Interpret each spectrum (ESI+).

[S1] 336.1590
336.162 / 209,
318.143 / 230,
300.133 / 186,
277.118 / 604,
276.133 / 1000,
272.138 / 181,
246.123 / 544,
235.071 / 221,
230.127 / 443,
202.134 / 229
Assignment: Reads as calcium adduct ion (CaC17H28O4+). It comes off at 134 s.

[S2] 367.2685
365.172 / 94,
293.187 / 241 [C16H25N2O3+ (loss of C3H10N2)],
223.115 / 132,
222.112 / 1000 [C12H16NO3+],
165.054 / 132 [C9H9O3+],
163.037 / 295,
157.082 / 112,
129.140 / 257 [C7H17N2+],
123.043 / 148 [C7H7O2+],
112.112 / 308 [C7H14N+]
Assignment: C19H35N4O3+; most likely C19H34N4O3 as [M+H]+. No structure assigned. It comes off at 137 s.
Chance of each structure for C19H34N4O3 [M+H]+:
- NCCCNCCCCNCCCNC(=O)CCc1ccc(O)c(O)c1 (38%)
- NCCCNCCCCN(CCCN)C(=O)CCc1ccc(O)c(O)c1 (7%)
- COc1ccc(OC)c(C(=O)NCCCNCCCCNCCCN)c1 (6%)
- something else (49%)

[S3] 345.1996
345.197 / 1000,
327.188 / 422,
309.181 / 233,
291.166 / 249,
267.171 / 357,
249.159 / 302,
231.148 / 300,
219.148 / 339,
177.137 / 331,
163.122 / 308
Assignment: Losses from the precursor: H2O to 327.188, 3 H2O to 291.166. It comes off at 140 s.

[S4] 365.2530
363.190 / 220,
363.152 / 267,
291.167 / 288,
259.105 / 147,
221.100 / 152,
220.095 / 1000,
180.101 / 216 [C10H14NO2+],
163.038 / 963 [C9H7O3+ (piece *C(=O)c1ccc(C(=O)OC)cc1)],
129.139 / 320 [C7H17N2+ (piece *CCCCNCCCN)],
112.111 / 530 [C7H14N+]
Assignment: Likely COC(=O)c1ccc(C(=O)NCCCNCCCCNCCCN)cc1 (C19H32N4O3, [M+H]+). It comes off at 151 s.
Chance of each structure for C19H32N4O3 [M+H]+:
- COC(=O)c1ccc(C(=O)NCCCNCCCCNCCCN)cc1 (71%)
- something else (29%)

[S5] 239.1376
237.157 / 197,
195.147 / 297,
175.121 / 284 [C11H15N2+ (loss of CH2O2 + H2O)],
166.122 / 136 [C10H16NO+ (loss of C2H3NO2)],
153.139 / 234 [C9H17N2+ (loss of C3H2O3)],
148.111 / 1000 [C10H14N+ (loss of C2H5NO3)],
133.081 / 133,
123.090 / 115,
120.080 / 123 [C8H10N+],
94.066 / 114 [C6H8N+]
Assignment: C12H19N2O3+; most likely C12H18N2O3 as [M+H]+. No structure assigned. This scan alone may not settle the call. It comes off at 154 s.

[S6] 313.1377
278.100 / 307 [C14H16NO5+ (loss of H2O + NH3)],
260.090 / 370 [C14H14NO4+ (loss of 2 H2O + NH3)],
250.106 / 306 [C13H16NO4+ (loss of CH5NO2)],
236.090 / 1000 [C12H14NO4+ (loss of C2H7NO2)],
235.106 / 186,
223.107 / 114 [C11H15N2O3+ (loss of C3H6O3)],
210.111 / 273 [C11H16NO3+],
208.096 / 868 [C11H14NO3+],
180.101 / 166 [C10H14NO2+],
164.106 / 385 [C10H14NO+]
Assignment: C14H21N2O6+; most likely C14H20N2O6 as [M+H]+. No structure assigned. It comes off at 157 s.

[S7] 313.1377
278.101 / 239 [C14H16NO5+ (loss of H2O + NH3)],
260.089 / 379,
250.106 / 259 [C13H16NO4+ (loss of CH5NO2)],
247.143 / 246,
236.090 / 1000 [C12H14NO4+ (loss of C2H7NO2)],
210.110 / 240,
208.096 / 854 [C11H14NO3+],
192.100 / 212 [C11H14NO2+],
164.106 / 405 [C10H14NO+],
132.079 / 283
Assignment: C14H21N2O6+; most likely C14H20N2O6 as [M+H]+. No structure assigned. It comes off at 159 s.

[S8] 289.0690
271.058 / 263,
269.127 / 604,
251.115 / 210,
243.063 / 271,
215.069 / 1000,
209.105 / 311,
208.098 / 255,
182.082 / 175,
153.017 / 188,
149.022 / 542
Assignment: [M+H]+ of C15H12O6; a weak lead is Dihydrokaempferol, O=C1c2c(O)cc(O)cc2OC(c2ccc(O)cc2)C1O or something close to it. It comes off at 160 s.

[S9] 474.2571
474.257 / 480 [precursor],
457.231 / 32,
293.184 / 46 [C16H25N2O3+],
236.126 / 95 [C13H18NO3+ (piece *CCCCNC(=O)CCc1ccc(O)c(O)c1)],
223.114 / 135,
222.111 / 1000 [C12H16NO3+ (piece *CCCNC(=O)CCc1ccc(O)c(O)c1)],
165.054 / 117 [C9H9O3+ (piece *C(=O)CCc1ccc(O)c(O)c1)],
123.043 / 112 [C7H7O2+ (piece *Cc1ccc(O)c(O)c1)]
Assignment: Likely Di-dihydrocaffeoyl spermidine, O=C(CCc1ccc(O)c(O)c1)NCCCCNCCCNC(=O)CCc1ccc(O)c(O)c1 (C25H35N3O6, [M+H]+). Class: Phenols. It comes off at 162 s.
Chance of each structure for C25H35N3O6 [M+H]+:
- Di-dihydrocaffeoyl spermidine, O=C(CCc1ccc(O)c(O)c1)NCCCCNCCCNC(=O)CCc1ccc(O)c(O)c1 (81%)
- NCCCCN(CCCNC(=O)CCc1ccc(O)c(O)c1)C(=O)CCc1ccc(O)c(O)c1 (6%)
- NCCCNCCCCN(C(=O)CCc1ccc(O)c(O)c1)C(=O)CCc1ccc(O)c(O)c1 (3%)
- NCCCN(CCCCNC(=O)CCc1ccc(O)c(O)c1)C(=O)CCc1ccc(O)c(O)c1 (3%)
- something else (7%)

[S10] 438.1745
436.206 / 262,
435.224 / 88,
435.176 / 72,
419.203 / 88,
293.098 / 122,
277.118 / 70,
148.046 / 122,
147.086 / 72,
147.043 / 1000 [C9H7O2+],
146.082 / 109
Assignment: C21H28NO9+; most likely C21H24O9 as [M+NH4]+. No structure assigned. This scan alone may not settle the call. It comes off at 162 s.

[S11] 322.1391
288.129 / 196,
276.133 / 240 [C14H18N3O3+ (loss of CH2O2)],
246.123 / 252 [C13H16N3O2+ (loss of C2H4O3)],
204.100 / 373,
191.081 / 1000 [C10H11N2O2+],
175.085 / 258,
173.070 / 192 [C10H9N2O+],
161.106 / 190,
147.091 / 359 [C9H11N2+],
144.081 / 291 [C10H10N+]
Assignment: C15H20N3O5+; most likely C15H19N3O5 as [M+H]+. No structure assigned. It comes off at 163 s.
Chance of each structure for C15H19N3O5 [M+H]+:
- Carboquone, COC(COC(N)=O)C1=C(N2CC2)C(=O)C(C)=C(N2CC2)C1=O (33%)
- something else (67%)

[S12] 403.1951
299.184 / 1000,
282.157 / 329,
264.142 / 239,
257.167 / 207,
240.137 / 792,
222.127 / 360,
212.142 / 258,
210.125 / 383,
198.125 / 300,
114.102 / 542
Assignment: Fragments with one fitting formula: 114.102 C5H12N3+. It comes off at 172 s.

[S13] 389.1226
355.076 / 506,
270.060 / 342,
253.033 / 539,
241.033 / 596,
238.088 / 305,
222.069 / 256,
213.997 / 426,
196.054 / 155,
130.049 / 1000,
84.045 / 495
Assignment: Fragments with one fitting formula: 84.045 C4H6NO+. It comes off at 180 s.

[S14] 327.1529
292.116 / 383 [C15H18NO5+ (loss of H2O + NH3)],
274.106 / 380 [C15H16NO4+ (loss of 2 H2O + NH3)],
264.120 / 273,
250.106 / 1000 [C13H16NO4+ (loss of C2H7NO2)],
249.121 / 247 [C13H17N2O3+ (loss of C2H6O3)],
224.126 / 298,
222.111 / 826 [C12H16NO3+],
194.116 / 135 [C11H16NO2+],
178.121 / 292 [C11H16NO+],
166.049 / 127 [C8H8NO3+]
Assignment: Ion formula probably C15H23N2O6+. It comes off at 186 s.

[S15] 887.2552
887.254 / 75 [precursor],
726.206 / 81,
725.202 / 207 [C36H37O16+],
434.114 / 35,
433.110 / 141,
272.061 / 170,
271.058 / 1000 [C15H11O5+]
Assignment: [M]+ of C42H47O21; a weak lead is Pelargonidin 3-(4'''-p-coumarylrutinoside)-5-glucoside, CC1OC(OCC2OC(Oc3cc4c(OC5OC(CO)C(O)C(O)C5O)cc(O)cc4[o+]c3-c3ccc(O)cc3)C(O)C(O)C2O)C(O)C(O)C1OC(=O)C=Cc1ccc(O)cc1 or something close to it. This scan alone may not settle the call. It comes off at 188 s.
Chance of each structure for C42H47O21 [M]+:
- Pelargonidin 3-(4'''-p-coumarylrutinoside)-5-glucoside, CC1OC(OCC2OC(Oc3cc4c(OC5OC(CO)C(O)C(O)C5O)cc(O)cc4[o+]c3-c3ccc(O)cc3)C(O)C(O)C2O)C(O)C(O)C1OC(=O)C=Cc1ccc(O)cc1 (37%)
- something else (63%)

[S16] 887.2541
887.253 / 61 [precursor],
726.206 / 70,
725.203 / 165 [C36H37O16+],
434.113 / 31,
433.110 / 116,
272.061 / 171,
271.058 / 1000 [C15H11O5+]
Assignment: [M]+ of C42H47O21; a weak lead is Pelargonidin 3-(4'''-p-coumarylrutinoside)-5-glucoside, CC1OC(OCC2OC(Oc3cc4c(OC5OC(CO)C(O)C(O)C5O)cc(O)cc4[o+]c3-c3ccc(O)cc3)C(O)C(O)C2O)C(O)C(O)C1OC(=O)C=Cc1ccc(O)cc1 or something close to it. This scan alone may not settle the call. It comes off at 189 s.
Chance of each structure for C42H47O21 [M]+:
- Pelargonidin 3-(4'''-p-coumarylrutinoside)-5-glucoside, CC1OC(OCC2OC(Oc3cc4c(OC5OC(CO)C(O)C(O)C5O)cc(O)cc4[o+]c3-c3ccc(O)cc3)C(O)C(O)C2O)C(O)C(O)C1OC(=O)C=Cc1ccc(O)cc1 (37%)
- something else (63%)

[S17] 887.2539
887.254 / 95 [precursor],
726.206 / 85,
725.202 / 190 [C36H37O16+],
434.113 / 40,
433.110 / 164,
272.061 / 182,
271.058 / 1000 [C15H11O5+]
Assignment: [M]+ of C42H47O21; a weak lead is Pelargonidin 3-(4'''-p-coumarylrutinoside)-5-glucoside, CC1OC(OCC2OC(Oc3cc4c(OC5OC(CO)C(O)C(O)C5O)cc(O)cc4[o+]c3-c3ccc(O)cc3)C(O)C(O)C2O)C(O)C(O)C1OC(=O)C=Cc1ccc(O)cc1 or something close to it. This scan alone may not settle the call. It comes off at 196 s.
Chance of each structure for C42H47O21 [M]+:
- Pelargonidin 3-(4'''-p-coumarylrutinoside)-5-glucoside, CC1OC(OCC2OC(Oc3cc4c(OC5OC(CO)C(O)C(O)C5O)cc(O)cc4[o+]c3-c3ccc(O)cc3)C(O)C(O)C2O)C(O)C(O)C1OC(=O)C=Cc1ccc(O)cc1 (37%)
- something else (63%)

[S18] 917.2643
917.263 / 89 [precursor],
756.216 / 71,
755.212 / 160 [C37H39O17+],
434.113 / 40,
433.109 / 155,
301.068 / 154,
289.067 / 40,
272.061 / 171,
271.058 / 1000 [C15H11O5+]
Assignment: C43H49O22+; most likely C43H49O22 as [M]+. No structure assigned. Class: Flavonoids. It comes off at 201 s.
Chance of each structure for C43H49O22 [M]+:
- Pelargonidin 3-(4'''-feruloylrutinoside)-5-glucoside, COc1cc(C=CC(=O)OC2C(C)OC(OCC3OC(Oc4cc5c(OC6OC(CO)C(O)C(O)C6O)cc(O)cc5[o+]c4-c4ccc(O)cc4)C(O)C(O)C3O)C(O)C2O)ccc1O (27%)
- something else (73%)

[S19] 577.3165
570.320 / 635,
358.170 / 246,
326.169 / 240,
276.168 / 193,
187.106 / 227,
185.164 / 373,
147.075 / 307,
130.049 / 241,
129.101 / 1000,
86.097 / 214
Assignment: Fragments with one fitting formula: 147.075 C5H11N2O3+, 86.097 C5H12N+. It comes off at 204 s.

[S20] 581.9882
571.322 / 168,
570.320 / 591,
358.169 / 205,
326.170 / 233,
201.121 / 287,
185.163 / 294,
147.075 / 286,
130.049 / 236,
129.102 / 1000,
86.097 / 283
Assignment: Fragments with one fitting formula: 147.075 C5H11N2O3+, 86.097 C5H12N+. It comes off at 212 s.

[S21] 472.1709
343.130 / 165,
306.114 / 153,
251.071 / 143,
240.103 / 281,
223.076 / 404,
197.061 / 616,
164.081 / 166 [C8H10N3O+],
163.074 / 271 [C10H11O2+],
130.049 / 1000 [C5H8NO3+],
112.038 / 183
Assignment: [M+H]+ of C20H29N3O8S; a weak lead is CC(C)(C)c1cc(O)c(SCC(NC(=O)CCC(N)C(=O)O)C(=O)NCC(=O)O)cc1O or something close to it. Class: Carboxylic acids and derivatives. It comes off at 216 s.
Chance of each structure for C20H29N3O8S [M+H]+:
- CC(C)(C)c1cc(O)c(SCC(NC(=O)CCC(N)C(=O)O)C(=O)NCC(=O)O)cc1O (12%)
- something else (88%)

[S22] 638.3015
638.302 / 277 [precursor],
475.260 / 221,
474.256 / 733,
457.242 / 335 [C23H37O9+],
456.245 / 840,
294.185 / 171,
293.183 / 853,
223.115 / 139,
222.110 / 1000,
177.055 / 129 [C10H9O3+]
Assignment: Tentatively O=C(CCc1ccc(O)c(O)c1)NCCCCN(CCCNC(=O)CCc1ccc(O)c(O)c1)C(=O)CCc1ccc(O)c(O)c1 (C34H43N3O9, [M+H]+). Class: Phenols. It comes off at 217 s.
Chance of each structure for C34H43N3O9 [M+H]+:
- O=C(CCc1ccc(O)c(O)c1)NCCCCN(CCCNC(=O)CCc1ccc(O)c(O)c1)C(=O)CCc1ccc(O)c(O)c1 (57%)
- something else (43%)

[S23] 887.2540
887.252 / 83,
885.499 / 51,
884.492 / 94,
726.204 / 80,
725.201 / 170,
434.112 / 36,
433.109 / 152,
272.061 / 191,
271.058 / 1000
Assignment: C42H47O21+; most likely C42H47O21 as [M]+. No structure assigned. It comes off at 224 s.

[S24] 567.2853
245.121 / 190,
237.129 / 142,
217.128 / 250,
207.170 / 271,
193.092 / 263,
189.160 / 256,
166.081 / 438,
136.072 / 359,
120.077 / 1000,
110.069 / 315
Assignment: No confident match or formula. It comes off at 253 s.

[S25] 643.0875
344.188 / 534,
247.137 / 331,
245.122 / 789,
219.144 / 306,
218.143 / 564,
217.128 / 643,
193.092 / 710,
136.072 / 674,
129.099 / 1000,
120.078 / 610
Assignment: Not annotated. It comes off at 256 s.

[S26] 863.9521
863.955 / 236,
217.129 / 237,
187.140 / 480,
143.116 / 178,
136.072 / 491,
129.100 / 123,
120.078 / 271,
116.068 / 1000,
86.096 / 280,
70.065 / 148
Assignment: Fragments with one fitting formula: 86.096 C5H12N+, 70.065 C4H8N+. It comes off at 264 s.

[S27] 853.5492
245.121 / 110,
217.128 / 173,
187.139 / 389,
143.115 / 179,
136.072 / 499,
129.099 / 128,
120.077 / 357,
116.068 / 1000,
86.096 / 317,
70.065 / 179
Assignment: Fragments with one fitting formula: 86.096 C5H12N+, 70.065 C4H8N+. It comes off at 270 s.

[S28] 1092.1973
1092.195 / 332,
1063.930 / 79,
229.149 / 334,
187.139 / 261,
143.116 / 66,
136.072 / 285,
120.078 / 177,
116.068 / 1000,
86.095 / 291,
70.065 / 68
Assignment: Fragments with one fitting formula: 86.095 C5H12N+, 70.065 C4H8N+. It comes off at 286 s.

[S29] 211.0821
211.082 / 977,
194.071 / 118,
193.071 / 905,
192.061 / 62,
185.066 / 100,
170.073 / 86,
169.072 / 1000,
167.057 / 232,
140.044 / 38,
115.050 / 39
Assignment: Losses from the precursor: H2O to 193.071, C2H2O to 169.072. Tentative formulas, best first: C8H11N4O3+, score 0.65. Top candidate: [M+H]+ of C8H10N4O3. Under C8H11N4O3+: peaks explained: 193.071 C8H9N4O2+, 185.066 C6H9N4O3+, 169.072 C6H9N4O2+, 167.057 C6H7N4O2+. It comes off at 287 s.

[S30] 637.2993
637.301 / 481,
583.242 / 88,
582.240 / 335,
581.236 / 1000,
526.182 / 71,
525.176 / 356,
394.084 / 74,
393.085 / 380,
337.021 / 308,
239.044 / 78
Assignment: Ion formula probably C33H51O8P2+. It comes off at 495 s.

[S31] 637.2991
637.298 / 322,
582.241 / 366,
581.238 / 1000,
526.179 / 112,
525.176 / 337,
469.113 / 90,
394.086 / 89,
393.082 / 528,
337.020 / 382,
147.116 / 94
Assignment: Ion formula probably C33H51O8P2+. It comes off at 497 s.

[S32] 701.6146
666.598 / 179,
665.592 / 263 [C44H77N2O2+ (loss of 2 H2O)],
402.354 / 146,
401.350 / 448,
386.332 / 83,
385.327 / 389,
384.324 / 1000 [C26H42NO+],
367.294 / 41 [C21H39N2O3+],
355.298 / 128 [C25H39O+],
105.071 / 42 [C8H9+]
Assignment: Ion formula probably C44H81N2O4+. Class: Fatty Acyls. It comes off at 545 s.
Chance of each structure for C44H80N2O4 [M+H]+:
- CCCCCCC(O)CCCCCCCCCCC(=O)NCc1cccc(CNC(=O)CCCCCCCCCCC(O)CCCCCC)c1 (28%)
- CCCCCCC(O)CCCCCCCCCCC(=O)NCc1ccc(CNC(=O)CCCCCCCCCCC(O)CCCCCC)cc1 (17%)
- CCCCCCCC(O)CCCCCCCCCC(=O)NCc1cccc(CNC(=O)CCCCCCCCCC(O)CCCCCCC)c1 (3%)
- something else (52%)

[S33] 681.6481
664.646 / 45,
663.636 / 66 [C42H83N2O3+ (loss of H2O)],
647.635 / 81,
646.627 / 354,
645.624 / 696 [C42H81N2O2+ (loss of 2 H2O)],
382.384 / 260,
381.382 / 1000 [C24H49N2O+],
365.356 / 45,
364.354 / 160,
100.112 / 46 [C6H14N+]
Assignment: [M+H]+ of C42H84N2O4; a weak lead is CCCCCCC(O)CCCCCCCCCCC(=O)NCCCCCCNC(=O)CCCCCCCCCCC(O)CCCCCC or something close to it. Class: Fatty Acyls. It comes off at 548 s.
Chance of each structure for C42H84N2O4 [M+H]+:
- CCCCCCC(O)CCCCCCCCCCC(=O)NCCCCCCNC(=O)CCCCCCCCCCC(O)CCCCCC (51%)
- CCCCCCCCC(O)CCCCCCCCC(=O)NCCCCCCNC(=O)CCCCCCCCC(O)CCCCCCCC (4%)
- something else (45%)

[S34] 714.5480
576.508 / 288,
575.503 / 629 [C37H67O4+],
535.492 / 91,
534.484 / 194 [C34H64NO3+],
517.478 / 173 [C38H61+],
516.474 / 251,
280.262 / 189 [C18H34NO+],
263.252 / 260,
262.252 / 1000 [C18H32N+],
250.252 / 104 [C17H32N+]
Assignment: A weak lead: HexCer 34:2;O3, C40H75NO9, [M+H]+. It comes off at 566 s.

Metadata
Sample origin: Solanum tuberosum
MS platform: maXis
Preparation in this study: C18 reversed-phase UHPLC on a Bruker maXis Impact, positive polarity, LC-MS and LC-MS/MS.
Study design: Metabolite profiling of potato samples, probably covering several varieties or preparations with three replicates each. The runs include blanks and standard mixes.
Method: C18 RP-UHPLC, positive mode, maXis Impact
Project: Food potato 2018
